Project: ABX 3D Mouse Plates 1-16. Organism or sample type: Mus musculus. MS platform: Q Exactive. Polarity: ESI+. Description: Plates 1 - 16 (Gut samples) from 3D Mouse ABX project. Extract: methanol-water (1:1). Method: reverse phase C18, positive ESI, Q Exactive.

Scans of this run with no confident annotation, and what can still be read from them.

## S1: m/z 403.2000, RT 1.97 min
> 70.066,999 C4H8N+
> 159.092,603 C10H11N2+
> 125.071,505 C6H9N2O+
> 256.146,335 C15H18N3O+
> 284.140,318 C16H18N3O2+
> 86.097,312 C5H12N+
> 245.093,207 C13H13N2O3+
> 72.081,164 C4H10N+
> 289.118,148 C15H17N2O4+
> 306.145,96 C15H20N3O4+ (C5H7NO lost)
> 262.119,85 C13H16N3O3+
> 130.065,84 C9H8N+
> 84.081,83 C5H10N+
> 175.120,74 C6H15N4O2+
> 129.102,73 C6H13N2O+
> 144.081,64 C10H10N+
> 120.081,60 C8H10N+
> 84.045,58 C4H6NO+
> 110.071,55 C5H8N3+
> 403.197,55 C20H27N4O5+ (precursor)
> 187.145,55 C9H19N2O2+
> 102.055,53 C4H8NO2+
> 132.081,53 C9H10N+
> 115.087,45 C5H11N2O+
> 170.061,44 C11H8NO+
> 385.188,43 C20H25N4O4+ (H2O lost)
> 187.087,43 C11H11N2O+
Call: [M+H]+ of C20H26N4O5; a weak lead is CC(O)C(NC(=O)C(Cc1c[nH]c2ccccc12)NC(=O)C1CCCN1)C(=O)O or something close to it. Class: Carboxylic acids and derivatives.
Chance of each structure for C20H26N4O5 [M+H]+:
  CC(O)C(NC(=O)C(Cc1c[nH]c2ccccc12)NC(=O)C1CCCN1)C(=O)O, p=0.65
  not listed, p=0.35

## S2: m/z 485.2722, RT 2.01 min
> 84.081,999 C5H10N+
> 86.097,289 C5H12N+
> 155.119,236 C8H15N2O+
> 129.103,221 C6H13N2O+
> 70.065,212 C4H8N+
> 110.071,170 C5H8N3+
> 156.077,151 C6H10N3O2+
> 72.081,144 C4H10N+
> 485.271,130 C21H37N6O7+ (precursor)
> 271.213,121 C13H27N4O2+
> 183.150,54 C10H19N2O+
> 136.075,50 C8H10NO+
> 269.161,46
> 368.232,42
Call: Ion C21H37N6O7+, likely [M+H]+ of C21H36N6O7; structure open. This scan alone may not settle the call.

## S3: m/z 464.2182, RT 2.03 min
> 86.097,999 C5H12N+
> 70.066,434 C4H8N+
> 202.083,157 C7H12N3O4+
> 315.167,155 C13H23N4O5+
> 84.081,142 C5H10N+
> 110.072,141 C5H8N3+
> 120.081,138 C8H10N+
> 72.081,137 C4H10N+
> 129.102,135 C6H13N2O+
> 157.061,135 C6H9N2O3+
> 100.076,115 C5H10NO+
> 174.088,109 C6H12N3O3+
> 263.143,107 C11H23N2O3S+
> 297.157,102 C13H21N4O4+
> 184.072,60 C7H10N3O3+
> 84.045,58 C4H6NO+
> 102.055,56 C4H8NO2+
> 130.086,54 C6H12NO2+
> 150.059,54 C5H12NO2S+
> 87.056,53 C3H7N2O+
> 173.129,45 C8H17N2O2+
> 156.077,41 C6H10N3O2+
Call: Ion C18H34N5O7S+, likely [M+H]+ of C18H33N5O7S; structure open.
Chance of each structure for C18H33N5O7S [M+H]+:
  CCC(C)C(NC(=O)C(CO)NC(=O)C(N)CC(N)=O)C(=O)NC(CCSC)C(=O)O (in silico), p=0.10
  CSCCC(NC(=O)C(CC(C)C)NC(=O)C(CO)NC(=O)C(N)CC(N)=O)C(=O)O (in silico), p=0.06
  not listed, p=0.84

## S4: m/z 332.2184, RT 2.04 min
> 173.129,999 C8H17N2O2+
> 201.124,237 C9H17N2O3+
> 86.097,219 C5H12N+
> 72.081,173 C4H10N+
> 101.071,150 C4H9N2O+
> 187.145,116 C9H19N2O2+
> 74.060,110 C3H8NO+
> 129.102,88 C6H13N2O+
> 84.081,79 C5H10N+
> 128.107,71 C7H14NO+
> 84.045,64 C4H6NO+
> 70.065,50 C4H8N+
> 174.132,45
Call: Ion C15H30N3O5+, likely [M+H]+ of C15H29N3O5; structure open.
Chance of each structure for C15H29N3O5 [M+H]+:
  Thr-Val-Leu, CC(C)CC(NC(=O)C(NC(=O)C(N)C(C)O)C(C)C)C(=O)O, p=0.20
  Thr-Val-Ile, CCC(C)C(NC(=O)C(NC(=O)C(N)C(C)O)C(C)C)C(=O)O, p=0.14
  not listed, p=0.66

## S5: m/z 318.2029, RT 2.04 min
> 159.113,999 C7H15N2O2+
> 86.097,422 C5H12N+
> 173.129,355 C8H17N2O2+
> 72.081,241 C4H10N+
> 187.108,185 C8H15N2O3+
> 129.103,143 C6H13N2O+
> 136.076,131 C8H10NO+
> 84.081,128 C5H10N+
> 87.055,118 C3H7N2O+
> 120.081,103 C8H10N+
> 70.066,92 C4H8N+
> 114.091,91 C6H12NO+
> 60.045,86 C2H6NO+
> 201.124,66 C9H17N2O3+
> 110.071,62 C5H8N3+
> 147.113,55 C6H15N2O2+
> 130.086,49 C6H12NO2+
> 87.100,41
Call: [M+H]+ of C14H27N3O5; a weak lead is Ser-Val-Leu, CC(C)CC(NC(=O)C(NC(=O)C(N)CO)C(C)C)C(=O)O or something close to it. Class: Carboxylic acids and derivatives.
Chance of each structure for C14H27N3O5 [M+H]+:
  Ser-Val-Ile, CCC(C)C(NC(=O)C(NC(=O)C(N)CO)C(C)C)C(=O)O, p=0.20
  Ser-Val-Leu, CC(C)CC(NC(=O)C(NC(=O)C(N)CO)C(C)C)C(=O)O, p=0.15
  Ser-Leu-Val, CC(C)CC(NC(=O)C(N)CO)C(=O)NC(C(=O)O)C(C)C, p=0.07
  not listed, p=0.58

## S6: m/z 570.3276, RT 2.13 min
> 70.065,999
> 215.139,416
> 86.097,380
> 244.130,323
> 72.081,283
> 155.082,230
> 129.102,137
> 84.081,130
> 257.124,112 C9H21O8+
> 84.044,109
> 110.071,100
> 328.198,84 C13H30NO8+
> 127.086,83
> 212.103,72
> 101.071,68
> 120.038,61
> 245.077,60
> 229.132,58
> 56.050,48
> 60.969,47
> 85.919,47
Call: Tentative composition C29H48NO10+. This spectrum alone may not be enough to confirm it.

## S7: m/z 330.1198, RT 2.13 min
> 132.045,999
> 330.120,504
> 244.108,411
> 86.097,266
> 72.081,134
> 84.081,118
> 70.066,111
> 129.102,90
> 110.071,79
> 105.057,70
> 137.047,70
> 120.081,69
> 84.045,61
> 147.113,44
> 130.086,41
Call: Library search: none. Ranked ion formulas (unconfirmed): C15H16N5O4+, score 0.66. Top candidate: [M+H]+ of C15H15N5O4. If C15H16N5O4+: fragment formulas: 244.108 C13H14N3O2+, 132.045 C8H6NO+, 120.081 C8H10N+, 110.071 C5H8N3+, 84.081 C5H10N+, 84.045 C4H6NO+, 72.081 C4H10N+, 70.066 C4H8N+.

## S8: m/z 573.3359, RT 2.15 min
> 86.097,999 C5H12N+
> 573.336,515 C24H45N8O8+ (precursor)
> 70.066,393 C4H8N+
> 175.119,286 C6H15N4O2+
> 72.081,210 C4H10N+
> 185.093,190 C8H13N2O3+
> 84.081,162 C5H10N+
> 129.103,132 C6H13N2O+
> 158.092,126 C6H12N3O2+
> 110.072,87 C5H8N3+
> 116.071,81 C5H10NO2+
> 259.143,69 C11H15N8+
> 112.087,60 C5H10N3+
> 147.114,51
Call: Tentative composition C24H45N8O8+.

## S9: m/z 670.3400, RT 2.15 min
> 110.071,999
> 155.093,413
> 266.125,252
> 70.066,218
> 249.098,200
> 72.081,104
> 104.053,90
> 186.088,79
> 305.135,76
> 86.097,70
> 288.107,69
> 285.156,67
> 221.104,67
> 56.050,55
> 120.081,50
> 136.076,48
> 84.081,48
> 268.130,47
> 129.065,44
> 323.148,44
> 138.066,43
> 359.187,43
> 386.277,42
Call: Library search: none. Formula: undetermined. Low-mass fragments fit 155.093 C6H11N4O+, 120.081 C8H10N+, 110.071 C5H8N3+, 86.097 C5H12N+, 72.081 C4H10N+, 70.066 C4H8N+, 56.050 C3H6N+.

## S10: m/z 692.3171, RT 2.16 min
> 120.081,999 C8H10N+
> 70.065,279 C4H8N+
> 191.118,271 C11H15N2O+
> 217.098,236
> 116.071,221 C5H10NO2+
> 359.122,206
> 219.114,185
> 391.162,84
> 86.097,77 C5H12N+
> 341.110,76
> 460.187,65
> 313.115,59
> 692.320,55 C28H47N9NaO8S+ (precursor)
> 382.975,52
> 163.873,52
> 173.056,51 C6H9N2O4+
> 129.066,43 C5H9N2O2+
Call: Ion C28H47N9NaO8S+, likely [M+Na]+ of C28H47N9O8S; structure open. Another ion of the same compound would help confirm this.

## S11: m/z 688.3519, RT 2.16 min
> 245.077,999 C9H13N2O6+
> 229.082,828 C9H13N2O5+
> 102.055,806 C4H8NO2+
> 86.097,799 C5H12N+
> 70.066,579 C4H8N+
> 114.055,555 C5H8NO2+
> 358.126,501
> 129.102,475 C6H13N2O+
> 84.081,469 C5H10N+
> 218.150,399 C9H20N3O3+
> 72.081,369 C4H10N+
> 147.113,362 C6H15N2O2+
> 74.060,323 C3H8NO+
> 130.086,318 C6H12NO2+
> 88.039,270 C3H6NO2+
> 84.045,253 C4H6NO+
> 185.056,221 C7H9N2O4+
> 688.353,209 C29H50N7O12+ (precursor)
> 86.060,182 C4H8NO+
> 471.211,162
> 60.045,159 C2H6NO+
> 159.113,72 C7H15N2O2+
> 201.124,63 C9H17N2O3+
> 129.066,62 C5H9N2O2+
> 217.083,61
> 331.234,58 C15H31N4O4+
> 200.140,56 C9H18N3O2+
> 171.076,53 C7H11N2O3+
Call: Tentative composition C29H50N7O12+.

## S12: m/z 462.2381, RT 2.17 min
> 104.053,999 C4H10NS+
> 129.102,409 C6H13N2O+
> 72.081,349 C4H10N+
> 203.121,264 C9H19N2OS+
> 288.138,222 C12H22N3O3S+
> 86.097,206 C5H12N+
> 56.050,184 C3H6N+
> 243.116,160 C11H19N2O2S+
> 84.081,152 C5H10N+
> 157.098,133 C7H13N2O2+
> 231.117,128
> 70.066,127 C4H8N+
> 175.108,84 C7H15N2O3+
> 120.081,82 C8H10N+
> 136.076,75 C8H10NO+
> 158.100,62
> 110.071,50 C5H8N3+
> 130.086,45 C6H12NO2+
> 306.148,43 C12H24N3O4S+
> 84.045,43 C4H6NO+
Call: Tentative composition C19H36N5O6S+.

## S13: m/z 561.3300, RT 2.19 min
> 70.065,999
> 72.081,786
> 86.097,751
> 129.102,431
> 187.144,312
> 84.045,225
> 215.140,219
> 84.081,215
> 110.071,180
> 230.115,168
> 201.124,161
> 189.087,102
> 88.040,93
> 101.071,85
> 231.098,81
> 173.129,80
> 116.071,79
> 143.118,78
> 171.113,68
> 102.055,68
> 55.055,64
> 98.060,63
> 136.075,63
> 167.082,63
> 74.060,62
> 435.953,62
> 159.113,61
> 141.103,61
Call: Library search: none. Formula: undetermined. Low-mass fragments fit 173.129 C8H17N2O2+, 171.113 C8H15N2O2+, 167.082 C8H11N2O2+, 159.113 C7H15N2O2+, 143.118 C7H15N2O+, 141.103 C7H13N2O+, 129.102 C6H13N2O+, 116.071 C5H10NO2+, 110.071 C5H8N3+, 102.055 C4H8NO2+, 101.071 C4H9N2O+, 98.060 C5H8NO+, 88.040 C3H6NO2+, 86.097 C5H12N+, 84.081 C5H10N+, 84.045 C4H6NO+, 74.060 C3H8NO+, 72.081 C4H10N+, 70.065 C4H8N+, 55.055 C4H7+.

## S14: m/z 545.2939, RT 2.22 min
> 72.081,999 C4H10N+
> 86.097,719 C5H12N+
> 187.072,594 C7H11N2O4+
> 115.050,557 C4H7N2O2+
> 214.119,557 C9H16N3O3+
> 315.130,531 C12H19N4O6+
> 157.098,508 C7H13N2O2+
> 244.093,494 C9H14N3O5+
> 102.055,487 C4H8NO2+
> 201.087,457 C8H13N2O4+
> 70.065,323 C4H8N+
> 258.109,321 C10H16N3O5+
> 132.102,302 C6H14NO2+
> 203.139,280 C9H19N2O3+
> 343.161,273 C14H23N4O6+
> 84.045,253 C4H6NO+
> 129.102,226 C6H13N2O+
> 159.077,219 C6H11N2O3+
> 315.167,179 C13H23N4O5+
> 130.050,174 C5H8NO3+
> 87.055,169 C3H7N2O+
> 280.129,158 C13H18N3O4+
> 84.081,152 C5H10N+
> 141.066,150 C6H9N2O2+
> 414.200,140 C17H28N5O7+
> 110.072,130 C5H8N3+
> 169.097,126 C8H13N2O2+
> 369.180,121 C18H27NO7+•
Call: Tentative composition C23H41N6O9+.

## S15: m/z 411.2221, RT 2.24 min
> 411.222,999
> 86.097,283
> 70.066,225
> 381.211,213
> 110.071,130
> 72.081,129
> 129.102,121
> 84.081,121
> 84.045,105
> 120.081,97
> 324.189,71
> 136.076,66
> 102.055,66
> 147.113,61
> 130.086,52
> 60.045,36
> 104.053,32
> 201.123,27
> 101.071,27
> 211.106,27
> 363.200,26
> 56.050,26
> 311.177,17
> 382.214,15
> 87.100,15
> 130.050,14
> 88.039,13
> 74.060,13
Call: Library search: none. Formula: undetermined. Losses from the precursor: CH2O to 381.211. Low-mass fragments fit 147.113 C6H15N2O2+, 136.076 C8H10NO+, 130.086 C6H12NO2+, 129.102 C6H13N2O+, 120.081 C8H10N+, 110.071 C5H8N3+, 102.055 C4H8NO2+, 101.071 C4H9N2O+, 86.097 C5H12N+, 84.081 C5H10N+, 84.045 C4H6NO+, 72.081 C4H10N+, 70.066 C4H8N+, 60.045 C2H6NO+, 56.050 C3H6N+.

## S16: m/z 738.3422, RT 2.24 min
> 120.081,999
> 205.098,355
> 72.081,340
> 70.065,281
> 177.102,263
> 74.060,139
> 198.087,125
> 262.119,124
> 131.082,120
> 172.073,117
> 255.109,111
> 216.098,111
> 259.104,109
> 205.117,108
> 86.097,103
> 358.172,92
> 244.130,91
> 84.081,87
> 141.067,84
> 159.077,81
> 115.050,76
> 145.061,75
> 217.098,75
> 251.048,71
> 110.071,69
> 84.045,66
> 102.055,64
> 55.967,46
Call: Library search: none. Formula: undetermined. Low-mass fragments fit 159.077 C6H11N2O3+, 145.061 C5H9N2O3+, 131.082 C5H11N2O2+, 120.081 C8H10N+, 115.050 C4H7N2O2+, 110.071 C5H8N3+, 102.055 C4H8NO2+, 86.097 C5H12N+, 84.081 C5H10N+, 84.045 C4H6NO+, 74.060 C3H8NO+, 72.081 C4H10N+, 70.065 C4H8N+.

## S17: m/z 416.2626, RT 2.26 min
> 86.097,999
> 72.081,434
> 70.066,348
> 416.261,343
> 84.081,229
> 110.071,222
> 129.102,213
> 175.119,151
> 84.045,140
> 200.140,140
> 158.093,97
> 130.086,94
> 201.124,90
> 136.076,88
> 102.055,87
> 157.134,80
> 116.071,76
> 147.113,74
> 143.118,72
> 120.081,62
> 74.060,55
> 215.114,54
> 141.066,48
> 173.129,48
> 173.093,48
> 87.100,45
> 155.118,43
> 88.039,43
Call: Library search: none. Formula: undetermined. Low-mass fragments fit 158.093 C6H12N3O2+, 157.134 C8H17N2O+, 147.113 C6H15N2O2+, 143.118 C7H15N2O+, 136.076 C8H10NO+, 130.086 C6H12NO2+, 129.102 C6H13N2O+, 120.081 C8H10N+, 116.071 C5H10NO2+, 110.071 C5H8N3+, 102.055 C4H8NO2+, 86.097 C5H12N+, 84.081 C5H10N+, 84.045 C4H6NO+, 74.060 C3H8NO+, 72.081 C4H10N+, 70.066 C4H8N+.

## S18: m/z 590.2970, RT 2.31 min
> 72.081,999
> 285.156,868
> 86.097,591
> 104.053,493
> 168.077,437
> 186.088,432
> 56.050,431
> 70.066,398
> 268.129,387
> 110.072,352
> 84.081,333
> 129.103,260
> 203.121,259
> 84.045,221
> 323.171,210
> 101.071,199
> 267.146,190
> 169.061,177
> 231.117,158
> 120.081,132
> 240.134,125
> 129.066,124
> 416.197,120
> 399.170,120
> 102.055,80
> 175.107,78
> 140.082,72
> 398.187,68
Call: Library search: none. Formula: undetermined. Low-mass fragments fit 169.061 C7H9N2O3+, 168.077 C7H10N3O2+, 140.082 C6H10N3O+, 129.103 C6H13N2O+, 129.066 C5H9N2O2+, 120.081 C8H10N+, 110.072 C5H8N3+, 102.055 C4H8NO2+, 101.071 C4H9N2O+, 86.097 C5H12N+, 84.081 C5H10N+, 84.045 C4H6NO+, 72.081 C4H10N+, 70.066 C4H8N+, 56.050 C3H6N+.

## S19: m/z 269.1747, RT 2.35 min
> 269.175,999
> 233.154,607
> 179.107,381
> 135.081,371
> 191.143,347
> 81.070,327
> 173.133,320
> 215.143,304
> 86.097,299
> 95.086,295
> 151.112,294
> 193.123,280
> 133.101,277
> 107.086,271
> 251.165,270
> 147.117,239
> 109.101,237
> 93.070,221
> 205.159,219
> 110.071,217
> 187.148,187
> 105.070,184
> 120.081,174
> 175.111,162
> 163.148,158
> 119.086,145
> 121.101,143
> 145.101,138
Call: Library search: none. Formula: undetermined. Losses from the precursor: H2O to 251.165, 2 H2O to 233.154, 3 H2O to 215.143, CH2O2 + H2O to 205.159. Low-mass fragments fit 163.148 C12H19+, 151.112 C10H15O+, 147.117 C11H15+, 135.081 C9H11O+, 133.101 C10H13+, 121.101 C9H13+, 120.081 C8H10N+, 119.086 C9H11+, 110.071 C5H8N3+, 109.101 C8H13+, 107.086 C8H11+, 105.070 C8H9+, 95.086 C7H11+, 93.070 C7H9+, 86.097 C5H12N+, 81.070 C6H9+.
